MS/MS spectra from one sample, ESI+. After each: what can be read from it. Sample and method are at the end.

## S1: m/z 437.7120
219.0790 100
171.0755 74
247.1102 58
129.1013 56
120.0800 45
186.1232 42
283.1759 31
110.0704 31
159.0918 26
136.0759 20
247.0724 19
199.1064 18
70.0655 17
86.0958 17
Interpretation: Fragments with one fitting formula: 171.0755 C7H11N2O3+, 110.0704 C5H8N3+, 86.0958 C5H12N+. Commonly read as 110.0704 (histidine immonium), 86.0958 (leucine or isoleucine immonium), though other structures fit. No formula scored well. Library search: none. Elutes at 2.9 min.

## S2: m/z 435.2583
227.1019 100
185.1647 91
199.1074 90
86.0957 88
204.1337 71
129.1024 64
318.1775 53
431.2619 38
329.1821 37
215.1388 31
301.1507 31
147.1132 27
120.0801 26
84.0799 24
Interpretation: Fragments with one fitting formula: 86.0957 C5H12N+, 84.0799 C5H10N+. Commonly read as 86.0957 (leucine or isoleucine immonium), 84.0799 (lysine or pipecolate immonium), though other structures fit. No formula scored well. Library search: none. Elutes at 2.9 min.

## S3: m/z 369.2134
136.0748 100 C8H10NO+
173.1279 72 C8H17N2O2+
204.1346 52
86.0960 36 C5H12N+
129.1020 27
120.0806 26
130.0853 20 C6H12NO2+
147.1143 19
143.1180 18 C7H15N2O+
367.1979 16
159.0906 13 C10H11N2+
110.0701 10 C5H8N3+
137.0775 10
186.1230 9 C8H16N3O2+
Interpretation: Ion formula probably C17H29N4O5+. Confidence 0.69. Elutes at 2.9 min.

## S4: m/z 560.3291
185.1646 100 C10H21N2O+
213.1596 84 C11H21N2O2+
342.2021 53
215.1389 45 C10H19N2O3+
197.1285 19 C10H17N2O2+
86.0963 19 C5H12N+
243.1337 14 C11H19N2O4+
229.1179 14 C10H17N2O4+
214.1627 13
343.2057 12
186.1680 10
219.1339 10 C9H19N2O4+
201.1233 7 C9H17N2O3+
225.1230 6 C11H17N2O3+
Interpretation: Tentatively CCC(C)C(NC(=O)C(NC(=O)C(CC(C)C)NC(=O)C(N)CCC(=O)O)C(C)C)C(=O)NC(CO)C(=O)O or a related isomer (C25H45N5O9, [M+H]+). Confidence 0.52. Elutes at 2.9 min.

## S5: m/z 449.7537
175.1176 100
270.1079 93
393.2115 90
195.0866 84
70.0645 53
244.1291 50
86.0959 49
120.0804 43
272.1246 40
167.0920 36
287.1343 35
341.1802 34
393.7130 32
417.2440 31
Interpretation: Fragments with one fitting formula: 167.0920 C7H11N4O+, 86.0959 C5H12N+, 70.0645 C4H8N+. Commonly read as 86.0959 (leucine or isoleucine immonium), 70.0645 (proline immonium), though other structures fit. No formula scored well. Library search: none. Elutes at 3.0 min.

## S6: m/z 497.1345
130.0489 100 C5H8NO3+
148.0386 66 C8H6NO2+
172.0605 45 C7H10NO4+
275.0690 33
247.0734 28 C9H15N2O4S+
179.0475 21
229.1539 18
120.0796 16
189.0314 13
229.0641 12
136.0754 12 C8H10NO+
162.0243 11 C8H6N2S+•
86.0962 11 C5H12N+
76.0217 11 C2H6NS+
Interpretation: C20H25N4O9S+; most likely C20H24N4O9S as [M+H]+. No structure assigned. Likely class: Carboxylic acids and derivatives. Confidence 0.78. Elutes at 3.0 min.
Chance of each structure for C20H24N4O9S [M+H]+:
  CC(=O)NC(CCC(=O)NC(CSC(=O)c1ccccc1NC=O)C(=O)NCC(=O)O)C(=O)O (in silico) 0.10
  none of these 0.90

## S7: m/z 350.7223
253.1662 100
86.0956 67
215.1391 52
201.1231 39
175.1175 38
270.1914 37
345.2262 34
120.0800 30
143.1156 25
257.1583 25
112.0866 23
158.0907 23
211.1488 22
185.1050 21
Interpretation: Fragments with one fitting formula: 112.0866 C5H10N3+, 86.0956 C5H12N+. Commonly read as 86.0956 (leucine or isoleucine immonium), though other structures fit. No formula scored well. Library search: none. Elutes at 3.0 min.

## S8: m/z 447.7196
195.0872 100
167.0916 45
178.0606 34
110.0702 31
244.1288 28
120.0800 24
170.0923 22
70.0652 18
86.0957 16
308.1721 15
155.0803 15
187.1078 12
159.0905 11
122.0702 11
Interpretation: Fragments with one fitting formula: 159.0905 C10H11N2+, 86.0957 C5H12N+, 70.0652 C4H8N+. Commonly read as 86.0957 (leucine or isoleucine immonium), 70.0652 (proline immonium), though other structures fit. No formula scored well. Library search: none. Elutes at 3.0 min.

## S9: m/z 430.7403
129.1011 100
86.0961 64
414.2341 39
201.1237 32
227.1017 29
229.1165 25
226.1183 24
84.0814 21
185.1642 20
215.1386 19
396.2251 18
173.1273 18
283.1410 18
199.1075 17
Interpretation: Fragments with one fitting formula: 86.0961 C5H12N+. No formula scored well. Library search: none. Elutes at 3.0 min.

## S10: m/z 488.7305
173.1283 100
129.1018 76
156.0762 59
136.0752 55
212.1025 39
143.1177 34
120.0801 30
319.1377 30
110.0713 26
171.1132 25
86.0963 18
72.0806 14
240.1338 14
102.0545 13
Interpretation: Fragments with one fitting formula: 173.1283 C8H17N2O2+, 156.0762 C6H10N3O2+, 143.1177 C7H15N2O+, 136.0752 C8H10NO+, 110.0713 C5H8N3+, 102.0545 C4H8NO2+, 86.0963 C5H12N+, 72.0806 C4H10N+. Commonly read as 136.0752 (tyrosine immonium), 110.0713 (histidine immonium), 86.0963 (leucine or isoleucine immonium), though other structures fit. No formula scored well. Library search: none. Elutes at 3.0 min.

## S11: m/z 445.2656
120.0800 100
86.0961 77 C5H12N+
187.1071 52 C8H15N2O3+
170.0917 48 C7H12N3O2+
201.1228 41 C9H17N2O3+
136.0757 41 C8H10NO+
229.1186 41
215.1396 37
173.0905 35 C7H13N2O3+
202.0831 32
243.1351 29 C14H17N3O+•
102.0540 26 C4H8NO2+
110.0699 25 C5H8N3+
72.0808 22 C4H10N+
Interpretation: C20H37N4O7+; most likely C20H36N4O7 as [M+H]+. No structure assigned. Confidence 0.75. Elutes at 3.0 min.

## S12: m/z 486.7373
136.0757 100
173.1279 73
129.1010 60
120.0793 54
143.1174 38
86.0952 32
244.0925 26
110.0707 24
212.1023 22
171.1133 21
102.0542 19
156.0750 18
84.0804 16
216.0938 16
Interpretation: Fragments with one fitting formula: 173.1279 C8H17N2O2+, 143.1174 C7H15N2O+, 136.0757 C8H10NO+, 110.0707 C5H8N3+, 102.0542 C4H8NO2+, 84.0804 C5H10N+. Commonly read as 136.0757 (tyrosine immonium), 110.0707 (histidine immonium), 84.0804 (lysine or pipecolate immonium), though other structures fit. No formula scored well. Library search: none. Elutes at 3.0 min.

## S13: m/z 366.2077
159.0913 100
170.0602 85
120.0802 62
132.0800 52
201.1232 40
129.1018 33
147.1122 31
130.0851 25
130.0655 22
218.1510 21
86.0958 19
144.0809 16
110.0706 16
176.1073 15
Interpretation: Fragments with one fitting formula: 159.0913 C10H11N2+, 147.1122 C6H15N2O2+, 132.0800 C9H10N+, 110.0706 C5H8N3+, 86.0958 C5H12N+. Commonly read as 159.0913 (tryptophan immonium), 110.0706 (histidine immonium), 86.0958 (leucine or isoleucine immonium), though other structures fit. No formula scored well. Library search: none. Elutes at 3.0 min.

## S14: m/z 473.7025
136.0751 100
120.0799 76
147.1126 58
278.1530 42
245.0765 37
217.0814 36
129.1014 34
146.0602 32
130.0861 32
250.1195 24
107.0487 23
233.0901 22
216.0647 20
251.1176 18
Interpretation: Fragments with one fitting formula: 147.1126 C6H15N2O2+, 136.0751 C8H10NO+, 130.0861 C6H12NO2+, 107.0487 C7H7O+. Commonly read as 136.0751 (tyrosine immonium), though other structures fit. No formula scored well. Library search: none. Elutes at 3.0 min.

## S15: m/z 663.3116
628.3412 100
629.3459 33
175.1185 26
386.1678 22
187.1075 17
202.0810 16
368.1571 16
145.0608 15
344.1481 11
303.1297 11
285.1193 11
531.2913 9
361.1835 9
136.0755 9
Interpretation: Fragments with one fitting formula: 145.0608 C5H9N2O3+, 136.0755 C8H10NO+. No formula scored well. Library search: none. Elutes at 3.0 min.

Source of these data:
Source: Mus musculus
MS platform: impact
Study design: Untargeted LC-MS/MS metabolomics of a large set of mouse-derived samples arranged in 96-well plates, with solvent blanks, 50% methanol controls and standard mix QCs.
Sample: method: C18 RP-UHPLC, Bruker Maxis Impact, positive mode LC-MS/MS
